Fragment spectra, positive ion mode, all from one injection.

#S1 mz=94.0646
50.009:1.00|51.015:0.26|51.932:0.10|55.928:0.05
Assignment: Ion formula probably C6H8N+. A better scan would help confirm this. Some main peaks are unassigned, so the spectrum may be mixed. It comes off at 69 s.

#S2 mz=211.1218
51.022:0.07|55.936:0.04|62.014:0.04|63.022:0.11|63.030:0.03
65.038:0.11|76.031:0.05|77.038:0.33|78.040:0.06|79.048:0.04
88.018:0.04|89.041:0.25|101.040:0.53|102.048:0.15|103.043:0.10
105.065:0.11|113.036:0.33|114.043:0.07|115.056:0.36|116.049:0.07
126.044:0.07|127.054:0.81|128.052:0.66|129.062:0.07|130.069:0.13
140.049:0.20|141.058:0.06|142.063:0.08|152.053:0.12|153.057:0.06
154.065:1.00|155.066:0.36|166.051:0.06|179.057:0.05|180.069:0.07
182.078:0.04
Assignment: Ion formula probably C14H15N2+. A better scan would help confirm this. It comes off at 83 s.

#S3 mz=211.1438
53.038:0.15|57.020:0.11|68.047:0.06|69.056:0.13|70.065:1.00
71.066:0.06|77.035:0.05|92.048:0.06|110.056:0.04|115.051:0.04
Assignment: [M+H]+ of C11H18N2O2; a weak lead is Cyclo(proline-leucine), CC(C)CC1NC(=O)C2CCCN2C1=O or something close to it. Likely class: Carboxylic acids and derivatives. It comes off at 76 s.
Structure candidates for C11H18N2O2 [M+H]+, most likely first: Cyclo(proline-leucine), CC(C)CC1NC(=O)C2CCCN2C1=O, p=56%; other, p=44%
Annotated peaks: 53.038 C4H5+ loss of C7H14N2O2; 70.065 C4H8N+ loss of C7H11NO2; 92.048 C6H6N+ loss of C5H13NO2

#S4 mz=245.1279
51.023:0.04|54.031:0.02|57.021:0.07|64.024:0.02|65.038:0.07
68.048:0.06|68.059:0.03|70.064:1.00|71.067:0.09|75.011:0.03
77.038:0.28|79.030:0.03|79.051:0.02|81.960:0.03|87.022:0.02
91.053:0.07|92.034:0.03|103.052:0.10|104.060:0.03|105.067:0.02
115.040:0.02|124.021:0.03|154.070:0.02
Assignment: [M+H]+ of C14H16N2O2; a weak lead is cyclo(L-Phe-D-Pro), O=C1NC(Cc2ccccc2)C(=O)N2CCCC12 or something close to it. It comes off at 75 s.
Structure candidates for C14H16N2O2 [M+H]+, most likely first: cyclo(L-Phe-D-Pro), O=C1NC(Cc2ccccc2)C(=O)N2CCCC12, p=70%; other, p=30%
Annotated peaks: 51.023 C4H3+ loss of C10H14N2O2; 65.038 C5H5+ loss of C9H12N2O2; 68.048 C4H6N+ loss of C10H11NO2; 70.064 C4H8N+ loss of C10H9NO2; 77.038 C6H5+ loss of C8H12N2O2; 91.053 C7H7+ loss of C7H10N2O2

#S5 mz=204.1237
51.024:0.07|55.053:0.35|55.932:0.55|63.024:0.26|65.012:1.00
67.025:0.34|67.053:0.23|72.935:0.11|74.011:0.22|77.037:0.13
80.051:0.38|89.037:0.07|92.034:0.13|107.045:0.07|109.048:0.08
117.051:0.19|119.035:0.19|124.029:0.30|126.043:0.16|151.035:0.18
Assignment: [M+H]+ of C10H13N5; best candidate, uncertain: 3-(3-methylbut-2-enyl)-9H-purin-6-imine, CC(C)=CCn1cnc(=N)c2nc[nH]c21. It comes off at 72 s.
Structure candidates for C10H13N5 [M+H]+, most likely first: 3-(3-methylbut-2-enyl)-9H-purin-6-imine, CC(C)=CCn1cnc(=N)c2nc[nH]c21, p=68%; other, p=32%
Annotated peaks: 51.024 C4H3+ loss of C6H11N5; 55.053 C4H7+ loss of C6H7N5; 63.024 C5H3+ loss of C5H11N5; 65.012 C3HN2+ loss of C7H13N3; 67.053 C5H7+ loss of C5H7N5; 77.037 C6H5+ loss of C4H9N5; 80.051 C5H6N+ loss of C5H8N4; 89.037 C7H5+ loss of C3H9N5; 119.035 C5H3N4+ loss of C5H11N

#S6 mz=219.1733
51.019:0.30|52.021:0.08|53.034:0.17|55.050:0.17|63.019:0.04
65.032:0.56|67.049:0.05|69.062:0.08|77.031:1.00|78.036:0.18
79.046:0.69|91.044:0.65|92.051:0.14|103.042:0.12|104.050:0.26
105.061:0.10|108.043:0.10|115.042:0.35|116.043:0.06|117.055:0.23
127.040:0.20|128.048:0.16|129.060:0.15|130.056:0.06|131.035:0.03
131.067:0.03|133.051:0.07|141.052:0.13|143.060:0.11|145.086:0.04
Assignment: Ion formula probably C15H23O+. A better scan would help confirm this. Some main peaks are unassigned, so the spectrum may be mixed. It comes off at 108 s.

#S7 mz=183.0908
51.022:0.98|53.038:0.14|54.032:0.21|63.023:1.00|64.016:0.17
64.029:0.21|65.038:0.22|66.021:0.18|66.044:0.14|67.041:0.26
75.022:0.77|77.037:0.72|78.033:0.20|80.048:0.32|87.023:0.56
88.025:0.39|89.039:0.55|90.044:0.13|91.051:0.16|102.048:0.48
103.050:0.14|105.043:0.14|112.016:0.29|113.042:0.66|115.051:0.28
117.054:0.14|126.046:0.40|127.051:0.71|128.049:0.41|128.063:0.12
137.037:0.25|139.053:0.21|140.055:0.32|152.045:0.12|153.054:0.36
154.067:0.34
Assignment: Ion C12H11N2+, likely [M+H]+ of C12H10N2; structure open. A better scan would help confirm this. It comes off at 106 s.
Structure candidates for C12H10N2 [M+H]+, most likely first: 5,10-dihydrophenazine, c1ccc2c(c1)Nc1ccccc1N2, p=20%; other, p=80%
Annotated peaks: 51.022 C4H3+ loss of C8H8N2; 53.038 C4H5+ loss of C8H6N2; 54.032 C3H4N+ loss of C9H7N; 63.023 C5H3+ loss of C7H8N2; 65.038 C5H5+ loss of C7H6N2; 77.037 C6H5+ loss of C6H6N2; 78.033 C5H4N+ loss of C7H7N; 80.048 C5H6N+ loss of C7H5N; 89.039 C7H5+ loss of C5H6N2; 105.043 C6H5N2+ loss of C6H6; 128.049 C9H6N+ loss of C3H5N; 139.053 C11H7+ loss of CH4N2

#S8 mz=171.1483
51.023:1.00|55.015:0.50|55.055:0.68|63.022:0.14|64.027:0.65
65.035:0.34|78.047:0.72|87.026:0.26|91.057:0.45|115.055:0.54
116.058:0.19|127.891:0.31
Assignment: The ion is C9H19N2O+. A better scan would help confirm this. Some main peaks are unassigned, so the spectrum may be mixed. It comes off at 97 s.

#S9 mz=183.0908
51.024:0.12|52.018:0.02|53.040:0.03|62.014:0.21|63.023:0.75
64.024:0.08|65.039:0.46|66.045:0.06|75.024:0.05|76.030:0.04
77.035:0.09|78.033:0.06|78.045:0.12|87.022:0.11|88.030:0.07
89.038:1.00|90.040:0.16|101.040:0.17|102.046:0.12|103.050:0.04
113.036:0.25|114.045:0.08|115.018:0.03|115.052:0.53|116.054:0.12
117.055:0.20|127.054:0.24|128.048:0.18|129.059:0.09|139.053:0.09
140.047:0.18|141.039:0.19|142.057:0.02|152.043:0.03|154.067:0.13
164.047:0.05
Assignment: [M+H]+ of C12H10N2; best candidate, uncertain: Harman, Cc1nccc2c1[nH]c1ccccc12. It comes off at 71 s.
Structure candidates for C12H10N2 [M+H]+, most likely first: Harman, Cc1nccc2c1[nH]c1ccccc12, p=52%; Marinoquinoline A, Cc1nc2ccccc2c2cc[nH]c12, p=3%; other, p=45%
Annotated peaks: 51.024 C4H3+ loss of C8H8N2; 63.023 C5H3+ loss of C7H8N2; 65.039 C5H5+ loss of C7H6N2; 78.033 C5H4N+ loss of C7H7N; 89.038 C7H5+ loss of C5H6N2; 101.040 C8H5+ loss of C4H6N2; 115.052 C9H7+ loss of C3H4N2; 127.054 C10H7+ loss of C2H4N2; 128.048 C9H6N+ loss of C3H5N; 139.053 C11H7+ loss of CH4N2

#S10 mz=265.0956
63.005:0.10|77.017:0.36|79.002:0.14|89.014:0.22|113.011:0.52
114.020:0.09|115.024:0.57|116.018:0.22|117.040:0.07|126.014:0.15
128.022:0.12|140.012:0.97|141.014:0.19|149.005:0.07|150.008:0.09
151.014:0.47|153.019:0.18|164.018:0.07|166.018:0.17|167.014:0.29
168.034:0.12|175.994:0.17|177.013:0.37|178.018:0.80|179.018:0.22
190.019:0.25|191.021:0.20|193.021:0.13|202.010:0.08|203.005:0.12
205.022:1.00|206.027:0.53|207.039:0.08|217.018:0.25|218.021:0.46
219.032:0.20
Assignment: Ion formula probably C16H13N2O2+. A better scan would help confirm this. Some main peaks are unassigned, so the spectrum may be mixed. It comes off at 80 s.

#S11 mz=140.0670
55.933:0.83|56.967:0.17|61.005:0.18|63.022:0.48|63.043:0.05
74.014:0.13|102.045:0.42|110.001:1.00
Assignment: The ion is C5H11NNaO2+. Another ion of the same compound would help confirm this. Some main peaks are unassigned, so the spectrum may be mixed. It comes off at 75 s.

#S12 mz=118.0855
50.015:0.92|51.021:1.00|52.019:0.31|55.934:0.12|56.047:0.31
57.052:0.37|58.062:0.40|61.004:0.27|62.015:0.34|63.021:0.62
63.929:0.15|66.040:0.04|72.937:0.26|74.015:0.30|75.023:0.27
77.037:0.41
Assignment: The ion is C5H12NO2+. A better scan would help confirm this. Some main peaks are unassigned, so the spectrum may be mixed. It comes off at 85 s.

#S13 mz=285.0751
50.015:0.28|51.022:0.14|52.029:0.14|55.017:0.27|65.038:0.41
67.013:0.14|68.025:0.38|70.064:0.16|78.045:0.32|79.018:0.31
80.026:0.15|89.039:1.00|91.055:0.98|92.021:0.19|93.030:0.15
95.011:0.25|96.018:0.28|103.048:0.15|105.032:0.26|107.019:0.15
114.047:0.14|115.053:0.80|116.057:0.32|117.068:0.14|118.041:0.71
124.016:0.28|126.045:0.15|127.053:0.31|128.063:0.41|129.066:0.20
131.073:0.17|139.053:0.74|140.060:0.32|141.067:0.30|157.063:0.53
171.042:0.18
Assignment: By mass alone: 103.048 C3H7N2O2+, 96.018 C3H2N3O+, 91.055 C7H7+, 89.039 C7H5+, 79.018 C5H3O+, 70.064 C4H8N+, 55.017 C3H3O+. Commonly read as 91.055 (benzyl or tropylium), 70.064 (proline immonium), though other structures fit. It comes off at 93 s.

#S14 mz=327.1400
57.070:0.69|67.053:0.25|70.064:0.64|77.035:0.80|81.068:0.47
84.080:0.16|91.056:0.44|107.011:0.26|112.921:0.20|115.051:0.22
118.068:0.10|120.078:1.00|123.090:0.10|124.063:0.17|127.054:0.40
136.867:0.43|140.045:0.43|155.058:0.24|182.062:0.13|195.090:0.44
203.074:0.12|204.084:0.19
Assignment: Mass differences fit C8H13NO5 to 124.063. By mass alone: 84.080 C5H10N+, 70.064 C4H8N+, 57.070 C4H9+. Commonly read as 84.080 (lysine or pipecolate immonium), 70.064 (proline immonium), though other structures fit. It comes off at 101 s.

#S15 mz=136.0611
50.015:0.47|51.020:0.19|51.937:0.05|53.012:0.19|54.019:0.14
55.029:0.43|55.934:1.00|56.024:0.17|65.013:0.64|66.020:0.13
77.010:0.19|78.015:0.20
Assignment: The ion is C5H6N5+. It comes off at 72 s.
Annotated peaks: 53.012 C2HN2+ loss of C3H5N3; 55.029 C2H3N2+ loss of C3H3N3; 65.013 C3HN2+ loss of C2H5N3

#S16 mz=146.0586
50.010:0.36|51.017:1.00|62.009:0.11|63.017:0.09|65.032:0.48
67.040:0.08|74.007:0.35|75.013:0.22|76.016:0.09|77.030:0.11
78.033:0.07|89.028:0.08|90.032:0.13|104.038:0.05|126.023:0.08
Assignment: The ion is C9H8NO+. Some main peaks are unassigned, so the spectrum may be mixed. It comes off at 68 s.

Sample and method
Source: Antarctic bacteria
Instrument: Agilent QTOF
Study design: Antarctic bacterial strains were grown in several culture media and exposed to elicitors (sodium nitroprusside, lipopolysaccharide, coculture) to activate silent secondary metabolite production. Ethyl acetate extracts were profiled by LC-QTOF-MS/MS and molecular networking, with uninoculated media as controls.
Sample: treatment: lipopolysaccharide (LPS); medium: IMA
Dataset: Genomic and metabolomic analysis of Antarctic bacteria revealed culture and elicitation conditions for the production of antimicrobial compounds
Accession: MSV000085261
